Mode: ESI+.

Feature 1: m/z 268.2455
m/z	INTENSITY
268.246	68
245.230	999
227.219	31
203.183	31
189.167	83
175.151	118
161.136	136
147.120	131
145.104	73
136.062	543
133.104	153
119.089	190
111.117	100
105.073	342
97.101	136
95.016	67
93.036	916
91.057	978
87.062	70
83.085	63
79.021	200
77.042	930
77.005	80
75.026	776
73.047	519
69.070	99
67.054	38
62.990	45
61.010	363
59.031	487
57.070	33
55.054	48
Not annotated. Retention 0.5 min. Collision energy 35.

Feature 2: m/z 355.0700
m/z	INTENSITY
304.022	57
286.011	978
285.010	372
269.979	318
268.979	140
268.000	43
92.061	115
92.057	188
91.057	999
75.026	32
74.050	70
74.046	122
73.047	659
Likely siloxane background ion. A better scan would help confirm this. Retention 0.5 min. Collision energy 35.

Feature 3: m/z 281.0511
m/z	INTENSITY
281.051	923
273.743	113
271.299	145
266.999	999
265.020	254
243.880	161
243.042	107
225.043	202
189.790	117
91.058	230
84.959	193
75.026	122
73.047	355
Likely siloxane background ion. Retention 0.5 min. Collision energy 35.

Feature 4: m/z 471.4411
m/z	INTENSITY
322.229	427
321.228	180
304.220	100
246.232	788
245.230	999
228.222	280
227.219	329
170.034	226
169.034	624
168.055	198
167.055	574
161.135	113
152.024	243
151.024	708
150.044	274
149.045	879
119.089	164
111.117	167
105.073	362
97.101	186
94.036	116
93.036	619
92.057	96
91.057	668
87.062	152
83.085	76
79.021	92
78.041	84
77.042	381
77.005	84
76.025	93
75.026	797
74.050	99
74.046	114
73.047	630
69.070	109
Small ions: 168.055 C10H6N3+, 111.117 C8H15+, 97.101 C7H13+, 83.085 C6H11+, 69.070 C5H9+. Retention 0.5 min. Collision energy 35.

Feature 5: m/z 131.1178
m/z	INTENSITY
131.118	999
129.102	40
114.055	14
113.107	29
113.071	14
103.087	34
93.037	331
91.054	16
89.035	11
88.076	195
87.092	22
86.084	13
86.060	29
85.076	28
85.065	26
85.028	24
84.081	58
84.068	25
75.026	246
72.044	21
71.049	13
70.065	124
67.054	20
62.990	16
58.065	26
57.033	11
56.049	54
Ion formula C6H15N2O+; adduct and structure open. May be an in-source fragment. Retention 0.5 min. Collision energy 35.

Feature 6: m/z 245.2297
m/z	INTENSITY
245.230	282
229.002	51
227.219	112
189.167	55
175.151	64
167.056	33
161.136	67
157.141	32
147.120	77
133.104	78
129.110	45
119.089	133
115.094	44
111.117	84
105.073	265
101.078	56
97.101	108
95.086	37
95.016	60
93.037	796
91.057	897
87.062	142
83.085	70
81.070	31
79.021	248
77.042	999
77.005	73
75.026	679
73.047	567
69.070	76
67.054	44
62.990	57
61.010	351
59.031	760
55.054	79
Mass differences fit H2O to 227.219. Retention 0.5 min. Collision energy 35.

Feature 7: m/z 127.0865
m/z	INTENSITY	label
127.087	999	C6H11N2O+ (precursor)
109.101	89
109.065	70
109.028	165
99.092	72	C5H11N2+ (loss of CO)
99.080	31
99.055	190	C4H7N2O+ (loss of C2H4)
99.044	31
99.003	22
98.060	49	C5H8NO+ (loss of CH3N)
97.076	55	C5H9N2+ (loss of CH2O)
90.903	23
86.060	30	C4H8NO+ (loss of C2H3N)
85.065	41	C5H9O+ (loss of CH2N2)
85.028	53
83.049	29	C5H7O+ (loss of CH4N2)
82.065	26	C5H8N+ (loss of CH3NO)
82.029	25	C4H4NO+ (loss of C2H7N)
81.070	267
81.045	31	C4H5N2+ (loss of C2H6O)
81.033	107	C5H5O+ (loss of CH6N2)
79.054	103
71.060	156	C3H7N2+ (loss of C3H4O)
71.049	51	C4H7O+ (loss of C2H4N2)
71.013	35
70.065	55	C4H8N+ (loss of C2H3NO)
70.029	28	C3H4NO+ (loss of C3H7N)
69.070	24	C5H9+ (loss of CH2N2O)
67.054	74	C5H7+ (loss of CH4N2O)
58.065	29	C3H8N+ (loss of C3H3NO)
57.033	55	C3H5O+ (loss of C3H6N2)
56.049	177	C3H6N+ (loss of C3H5NO)
55.054	42	C4H7+ (loss of C2H4N2O)
55.018	31	C3H3O+ (loss of C3H8N2)
54.034	26	C3H4N+ (loss of C3H7NO)
53.038	111	C4H5+ (loss of C2H6N2O)
Best ion formula, uncertain: C6H11N2O+. The spectrum may be mixed. Retention 0.5 min. Collision energy 35.

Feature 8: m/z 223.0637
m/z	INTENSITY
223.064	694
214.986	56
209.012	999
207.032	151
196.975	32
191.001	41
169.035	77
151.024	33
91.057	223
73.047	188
Likely metal adduct ion. Retention 0.5 min. Collision energy 35.

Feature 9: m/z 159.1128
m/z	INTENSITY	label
159.113	335	C7H15N2O2+ (precursor)
135.945	68
131.118	999	C6H15N2O+ (loss of CO)
114.971	106
113.107	67	C6H13N2+ (loss of CH2O2)
113.071	31
98.060	38
96.961	32
93.037	49
90.948	51
88.076	145	C4H10NO+ (loss of C3H5NO)
84.081	39
75.026	37
73.028	47	C3H5O2+ (loss of C4H10N2)
72.937	91
72.044	48	C3H6NO+ (loss of C4H9NO)
70.065	110	C4H8N+ (loss of C3H7NO2)
56.049	33
55.934	116
[M+H]+ of C7H14N2O2, probably 4-(2-hydroxyethyl)piperazine-1-carbaldehyde, O=CN1CCN(CCO)CC1. Class: Diazinanes. Retention 0.5 min. Collision energy 35.
Ranked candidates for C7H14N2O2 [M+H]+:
- 0.71 4-(2-hydroxyethyl)piperazine-1-carbaldehyde, O=CN1CCN(CCO)CC1
- 0.03 1-(2-hydroxyethyl)-3-methylpiperazin-2-one, CC1NCCN(CCO)C1=O
- 0.26 not listed

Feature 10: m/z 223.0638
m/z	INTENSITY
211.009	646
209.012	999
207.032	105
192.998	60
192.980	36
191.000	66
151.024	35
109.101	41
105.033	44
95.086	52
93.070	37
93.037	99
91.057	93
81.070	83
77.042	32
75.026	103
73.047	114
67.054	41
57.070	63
Small ions: 95.086 C7H11+, 81.070 C6H9+, 57.070 C4H9+. Retention 0.5 min. Collision energy 35.

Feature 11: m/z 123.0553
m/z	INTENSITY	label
123.055	999	C6H7N2O+ (precursor)
111.055	17
108.057	14
106.029	14
105.045	26	C6H5N2+ (loss of H2O)
96.044	207	C5H6NO+ (loss of HCN)
95.086	51
95.060	68	C5H7N2+ (loss of CO)
95.049	137
81.070	176
81.045	18	C4H5N2+ (loss of C2H2O)
80.049	402	C5H6N+ (loss of HNCO)
79.054	65
78.034	42	C5H4N+ (loss of CH3NO)
77.039	28
68.049	21	C4H6N+ (loss of C2HNO)
67.054	71	C5H7+ (loss of CN2O)
55.054	23	C4H7+ (loss of C2N2O)
53.039	42	C4H5+ (loss of C2H2N2O)
[M+H]+ of C6H6N2O; probably Nicotinamide, NC(=O)c1cccnc1 or a near isomer. Class: Pyridines and derivatives. Retention 0.5 min. Collision energy 35.
Ranked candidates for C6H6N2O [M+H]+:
- 0.45 Nicotinamide, NC(=O)c1cccnc1
- 0.55 not listed

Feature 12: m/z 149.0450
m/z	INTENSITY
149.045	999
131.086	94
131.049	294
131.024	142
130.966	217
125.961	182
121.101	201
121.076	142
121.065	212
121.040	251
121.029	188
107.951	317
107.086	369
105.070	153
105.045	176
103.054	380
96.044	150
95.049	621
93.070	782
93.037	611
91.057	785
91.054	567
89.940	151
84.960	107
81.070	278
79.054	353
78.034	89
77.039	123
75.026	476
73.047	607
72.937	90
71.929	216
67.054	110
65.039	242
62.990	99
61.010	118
The ion at 75.026 would be the monomer if this is a proton-bound dimer. Small ions: 105.045 C6H5N2+, 96.044 C5H6NO+, 95.049 C6H7O+, 79.054 C6H7+, 78.034 C5H4N+. Retention 0.5 min. Collision energy 35.

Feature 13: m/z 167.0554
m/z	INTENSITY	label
167.056	974	C5H11O6+ (precursor)
151.024	999	C4H7O6+ (loss of CH4)
149.133	31
149.096	32
149.045	835	C5H9O5+ (loss of H2O)
121.101	43
121.084	166
107.086	54
104.058	36
95.049	34
93.070	57
93.037	72
91.057	109
91.054	33
84.960	52
81.070	36
79.054	54
75.026	104
73.047	143
55.054	31
Best ion formula, uncertain: C5H11O6+. The call may need more than this one scan. Retention 0.5 min. Collision energy 35.
Ranked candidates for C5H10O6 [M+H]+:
- 0.31 Xylonic acid, O=C(O)C(O)C(O)C(O)CO
- 0.03 Xylan,Birch, OC1OC(O)C(O)C(O)C1O
- 0.66 not listed

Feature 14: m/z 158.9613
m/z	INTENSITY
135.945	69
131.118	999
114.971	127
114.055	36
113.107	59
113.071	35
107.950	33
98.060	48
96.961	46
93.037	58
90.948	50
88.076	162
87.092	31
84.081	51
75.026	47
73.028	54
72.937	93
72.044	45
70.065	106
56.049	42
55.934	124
Likely iron adduct ion: FeC3H5NO3+. The spectrum may be mixed. Retention 0.5 min. Collision energy 35.

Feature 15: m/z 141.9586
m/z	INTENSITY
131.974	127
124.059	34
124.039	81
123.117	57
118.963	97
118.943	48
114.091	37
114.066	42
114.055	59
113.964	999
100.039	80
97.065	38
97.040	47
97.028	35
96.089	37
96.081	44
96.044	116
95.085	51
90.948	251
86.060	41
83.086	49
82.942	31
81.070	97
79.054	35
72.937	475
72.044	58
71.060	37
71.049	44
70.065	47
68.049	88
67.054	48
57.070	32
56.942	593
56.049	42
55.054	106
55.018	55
Likely iron adduct ion: FeC3H4NO2+. Retention 0.5 min. Collision energy 35.

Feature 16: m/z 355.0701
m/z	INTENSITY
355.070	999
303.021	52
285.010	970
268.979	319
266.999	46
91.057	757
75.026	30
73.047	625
Likely siloxane background ion. Retention 0.5 min. Collision energy 35.

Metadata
Sample origin: Homo sapiens
Mass spectrometer: Thermo Orbitrap Fusion Lumos Tribrid
Material: pre-infusion CD19 CAR-T cells
Clinical group: leukemia
Method: reversed-phase positive mode
Sample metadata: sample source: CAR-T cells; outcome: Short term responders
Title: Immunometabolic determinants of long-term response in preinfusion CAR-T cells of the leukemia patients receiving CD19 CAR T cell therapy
